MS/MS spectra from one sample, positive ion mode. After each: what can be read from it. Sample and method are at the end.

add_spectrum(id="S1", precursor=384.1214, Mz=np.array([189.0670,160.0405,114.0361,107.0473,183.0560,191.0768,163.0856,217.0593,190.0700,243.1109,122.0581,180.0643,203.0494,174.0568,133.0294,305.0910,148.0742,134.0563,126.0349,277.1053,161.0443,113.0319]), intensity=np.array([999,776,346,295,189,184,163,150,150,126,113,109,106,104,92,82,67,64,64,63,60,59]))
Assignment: Ion formula probably C16H22N3O6S+. It comes off at 25 s.

add_spectrum(id="S2", precursor=492.1450, Mz=np.array([316.1089,149.0666,168.0458,283.1275,137.0783,317.1191,136.0719,226.1186,182.9608,284.1362,283.0852,318.1033,331.1701,138.0817]), intensity=np.array([999,441,427,242,165,121,92,70,58,57,51,46,42,41]), assignment=["C16H18N3O2S+ (loss of C6H8O6)","","","C13H19N2O5+","","C18H21O3S+ (loss of C4H5N3O5)","C3H10N3O3+","C10H16N3O3+","","","","C19H16N3S+ (loss of C3H10O8)","",""])
Assignment: Ion formula probably C22H26N3O8S+. It comes off at 161 s.
Chance of each structure for C22H25N3O8S [M+H]+: COc1ccc2nc(SCc3ncc(C)c(OC4OC(C(=O)O)C(O)C(O)C4O)c3C)[nH]c2c1 (in silico): 10%; other: 90%

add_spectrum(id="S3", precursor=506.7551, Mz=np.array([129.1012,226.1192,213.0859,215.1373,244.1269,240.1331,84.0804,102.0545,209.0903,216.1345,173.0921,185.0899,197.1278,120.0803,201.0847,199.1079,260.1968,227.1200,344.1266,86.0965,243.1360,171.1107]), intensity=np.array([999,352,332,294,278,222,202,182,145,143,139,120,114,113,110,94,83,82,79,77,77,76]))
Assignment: Low-mass fragments fit 120.0803 C8H10N+, 102.0545 C4H8NO2+, 86.0965 C5H12N+, 84.0804 C5H10N+. Commonly read as 84.0804 (lysine or pipecolate immonium), though other structures fit. It comes off at 203 s.

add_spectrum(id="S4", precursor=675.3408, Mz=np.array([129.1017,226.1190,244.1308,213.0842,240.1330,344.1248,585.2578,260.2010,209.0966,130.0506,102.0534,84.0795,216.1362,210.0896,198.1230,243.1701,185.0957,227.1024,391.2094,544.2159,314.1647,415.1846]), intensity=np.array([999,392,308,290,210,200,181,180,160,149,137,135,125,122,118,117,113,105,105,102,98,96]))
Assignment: Low-mass fragments fit 84.0795 C5H10N+. It comes off at 203 s.

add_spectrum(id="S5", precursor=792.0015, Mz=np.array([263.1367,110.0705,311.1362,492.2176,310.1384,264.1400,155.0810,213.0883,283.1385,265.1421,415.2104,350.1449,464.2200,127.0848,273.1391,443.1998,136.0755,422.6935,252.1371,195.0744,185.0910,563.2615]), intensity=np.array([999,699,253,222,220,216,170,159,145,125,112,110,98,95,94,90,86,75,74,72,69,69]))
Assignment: Low-mass fragments fit 136.0755 C8H10NO+, 110.0705 C5H8N3+. Commonly read as 110.0705 (histidine immonium), though other structures fit. It comes off at 233 s.

add_spectrum(id="S6", precursor=1073.1733, Mz=np.array([187.1075,120.0800,136.0761,188.1083,440.2091,129.1026,254.1527,251.1030,379.1588,101.0716,219.1487,216.0974,382.2039,173.1309,234.1232,283.1405,383.1916,223.1051,315.1670,297.1542,400.2232,270.1484]), intensity=np.array([999,272,172,160,148,128,111,105,99,97,93,92,87,87,75,73,72,72,67,65,62,61]), assignment=["","C8H10N+","C8H10NO+","","","C6H13N2O+","C17H20NO+","","","","C13H19N2O+","C11H15NNaO2+","","C13H17+","","","","C9H16N2NaO3+","","C12H25O8+","","C17H20NO2+"])
Assignment: Ion formula probably C48H50Cl4N2NaO16+. This ion alone may not settle the call. It comes off at 334 s.

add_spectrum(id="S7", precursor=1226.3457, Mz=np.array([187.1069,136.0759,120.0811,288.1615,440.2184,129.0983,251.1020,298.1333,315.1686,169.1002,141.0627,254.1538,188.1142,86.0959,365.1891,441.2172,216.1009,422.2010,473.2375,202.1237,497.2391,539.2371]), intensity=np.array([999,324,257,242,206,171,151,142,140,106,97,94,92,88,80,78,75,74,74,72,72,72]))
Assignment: Low-mass fragments fit 169.1002 C13H13+, 136.0759 C8H10NO+, 120.0811 C8H10N+, 86.0959 C5H12N+. Commonly read as 136.0759 (tyrosine immonium), 120.0811 (phenylalanine immonium), though other structures fit. It comes off at 335 s.

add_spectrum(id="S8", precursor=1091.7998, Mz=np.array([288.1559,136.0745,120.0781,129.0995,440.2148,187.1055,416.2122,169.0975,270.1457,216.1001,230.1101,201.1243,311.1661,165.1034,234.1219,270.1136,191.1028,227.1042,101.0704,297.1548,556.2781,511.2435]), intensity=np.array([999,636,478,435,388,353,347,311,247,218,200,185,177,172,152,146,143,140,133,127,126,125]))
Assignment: Low-mass fragments fit 101.0704 C4H9N2O+. It comes off at 336 s.

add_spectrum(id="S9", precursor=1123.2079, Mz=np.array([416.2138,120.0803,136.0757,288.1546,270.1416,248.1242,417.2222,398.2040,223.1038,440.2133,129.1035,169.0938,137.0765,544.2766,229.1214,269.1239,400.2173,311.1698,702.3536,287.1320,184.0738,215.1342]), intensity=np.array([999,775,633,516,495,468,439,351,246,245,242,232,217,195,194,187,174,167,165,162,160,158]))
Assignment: Low-mass fragments fit 136.0757 C8H10NO+, 120.0803 C8H10N+. Commonly read as 136.0757 (tyrosine immonium), 120.0803 (phenylalanine immonium), though other structures fit. It comes off at 336 s.

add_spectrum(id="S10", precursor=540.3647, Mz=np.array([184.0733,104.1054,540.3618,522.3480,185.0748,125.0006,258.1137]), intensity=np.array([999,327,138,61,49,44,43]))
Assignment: A weak lead: LPC 18:0;O, C26H54NO8P, [M+H]+. The call may need more than this one scan. It comes off at 337 s.

add_spectrum(id="S11", precursor=562.3521, Mz=np.array([184.0725,104.1061,185.0743,544.3399,86.0958,503.2655,545.3439,109.1028,431.1408,258.1092,227.1268]), intensity=np.array([999,239,104,88,72,47,44,40,37,36,35]), assignment=["","C5H14NO+","","C28H51NO7P+ (loss of H2O)","C5H12N+","","","","","",""])
Assignment: Probably PC 20:2, C28H52NO8P, as [M+H]+. It comes off at 337 s.

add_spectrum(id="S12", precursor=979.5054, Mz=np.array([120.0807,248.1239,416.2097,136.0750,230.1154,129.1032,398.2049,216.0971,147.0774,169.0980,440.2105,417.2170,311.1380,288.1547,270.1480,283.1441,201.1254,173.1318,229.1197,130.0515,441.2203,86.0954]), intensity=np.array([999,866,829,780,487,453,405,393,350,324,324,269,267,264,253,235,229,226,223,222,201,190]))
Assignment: Low-mass fragments fit 173.1318 C13H17+, 120.0807 C8H10N+, 86.0954 C5H12N+. Commonly read as 120.0807 (phenylalanine immonium), 86.0954 (leucine or isoleucine immonium), though other structures fit. It comes off at 338 s.

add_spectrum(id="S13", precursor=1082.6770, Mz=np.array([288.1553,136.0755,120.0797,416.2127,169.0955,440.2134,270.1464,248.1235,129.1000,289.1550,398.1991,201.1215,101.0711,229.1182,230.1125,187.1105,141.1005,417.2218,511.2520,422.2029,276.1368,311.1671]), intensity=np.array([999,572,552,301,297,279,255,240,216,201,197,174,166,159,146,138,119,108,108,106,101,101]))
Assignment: Low-mass fragments fit 136.0755 C8H10NO+, 120.0797 C8H10N+, 101.0711 C4H9N2O+. Commonly read as 136.0755 (tyrosine immonium), 120.0797 (phenylalanine immonium), though other structures fit. It comes off at 339 s.

add_spectrum(id="S14", precursor=400.3782, Mz=np.array([311.2937,312.2967,337.2037,184.0719,319.1916,339.2162,400.3810]), intensity=np.array([999,180,107,98,57,43,40]), assignment=["C20H39O2+ (loss of C4H11NO)","","","","","","C24H50NO3+ (precursor)"])
Assignment: The ion is C24H50NO3+. This scan alone may not settle the call. It comes off at 442 s.

add_spectrum(id="S15", precursor=552.4019, Mz=np.array([184.0729,337.2016,104.1045,552.4045,185.0747,478.3309,319.1943,506.3453,95.0873,124.9853,343.1995,119.0847]), intensity=np.array([999,147,127,118,98,83,80,67,62,62,54,42]), assignment=["","","","C28H59NO7P+ (precursor)","","","","","","","","C9H11+"])
Assignment: A weak lead: LPC 20:0 or its isomer PC O-20:0, C28H58NO7P, [M+H]+. This scan alone may not settle the call. It comes off at 485 s.

add_spectrum(id="S16", precursor=834.5963, Mz=np.array([184.0727,146.9821,834.6000,651.5296,236.2362,775.5233,629.5494,652.5358,776.5293,652.5856,776.5806,630.5611,649.5190]), intensity=np.array([999,225,127,125,95,84,67,53,48,38,32,31,30]), assignment=["","","C48H85NO8P+ (precursor)","","C16H30N+","C45H76O8P+ (loss of C3H9N)","C41H73O4+","","","","","",""])
Assignment: Ion C48H85NO8P+, likely [M+H]+ of C48H84NO8P; structure open. Likely class: Glycerophospholipids. It comes off at 528 s.

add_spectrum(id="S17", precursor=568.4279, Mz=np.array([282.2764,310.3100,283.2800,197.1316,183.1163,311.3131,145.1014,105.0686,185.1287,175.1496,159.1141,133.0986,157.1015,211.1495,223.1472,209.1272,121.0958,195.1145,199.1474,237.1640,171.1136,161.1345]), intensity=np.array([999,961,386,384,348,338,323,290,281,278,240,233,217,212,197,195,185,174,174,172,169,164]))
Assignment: Low-mass fragments fit 157.1015 C12H13+, 145.1014 C11H13+, 121.0958 C4H13N2O2+, 105.0686 C8H9+. It comes off at 549 s.

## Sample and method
Source: Homo sapiens
Acquired on: maXis
Run details: material: plasma
Dataset: S aureus infection biomarkers
